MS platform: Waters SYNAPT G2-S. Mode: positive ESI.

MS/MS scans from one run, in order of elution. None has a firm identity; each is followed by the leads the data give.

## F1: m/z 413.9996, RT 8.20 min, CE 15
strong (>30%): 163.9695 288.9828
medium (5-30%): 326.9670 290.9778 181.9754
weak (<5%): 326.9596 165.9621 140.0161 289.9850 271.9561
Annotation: Reads as inorganic or metal-containing ion.

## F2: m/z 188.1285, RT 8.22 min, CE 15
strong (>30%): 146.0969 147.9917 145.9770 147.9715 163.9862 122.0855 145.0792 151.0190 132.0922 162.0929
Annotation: Ion formula probably C9H18NO3+. This scan alone may not settle the call. Some main peaks are unassigned, so the spectrum may be mixed. The spectrum may be mixed.

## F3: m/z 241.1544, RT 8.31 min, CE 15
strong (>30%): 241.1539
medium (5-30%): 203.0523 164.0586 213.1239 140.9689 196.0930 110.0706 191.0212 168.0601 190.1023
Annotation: Neutral losses: C2H4 to 213.1239. No formula scored well. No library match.

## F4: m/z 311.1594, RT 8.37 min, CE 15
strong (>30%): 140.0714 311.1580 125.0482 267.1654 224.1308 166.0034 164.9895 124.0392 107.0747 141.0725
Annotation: Ion formula probably C15H23N2O5+. This scan alone may not settle the call.

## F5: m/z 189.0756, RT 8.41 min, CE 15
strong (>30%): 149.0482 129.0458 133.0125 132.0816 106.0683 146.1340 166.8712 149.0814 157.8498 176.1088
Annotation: No formula scored well. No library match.

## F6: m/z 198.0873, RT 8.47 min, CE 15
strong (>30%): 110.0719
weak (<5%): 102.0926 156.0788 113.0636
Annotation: Likely N-Acetylhistidine, CC(=O)NC(Cc1cnc[nH]1)C(=O)O (C8H11N3O3, [M+H]+).
Annotated peaks: 102.0926 C5H12NO+ (C3N2O2 lost) | 110.0719 C5H8N3+ histidine immonium
Chance of each structure for C8H11N3O3 [M+H]+: N-Acetylhistidine, CC(=O)NC(Cc1cnc[nH]1)C(=O)O (0.85) | not listed (0.15)

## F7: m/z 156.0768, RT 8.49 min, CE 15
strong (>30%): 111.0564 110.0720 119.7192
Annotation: Ion formula probably C6H10N3O2+. This scan alone may not settle the call.
Annotated peaks: 110.0720 C5H8N3+ (CH2O2 lost) | 111.0564 C5H7N2O+ (CH3NO lost)
Chance of each structure for C6H9N3O2 [M+H]+: histidine, NC(Cc1c[nH]cn1)C(=O)O (0.07) | Cc1ncc(N)n1CC(=O)O (in silico) (0.06) | not listed (0.87)

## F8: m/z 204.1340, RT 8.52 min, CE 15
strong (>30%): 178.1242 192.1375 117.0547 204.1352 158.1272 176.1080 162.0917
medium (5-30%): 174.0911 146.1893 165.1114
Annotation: Ion formula C8H18N3O3+; adduct and structure open. This scan alone may not settle the call. Some main peaks are unassigned, so the spectrum may be mixed.
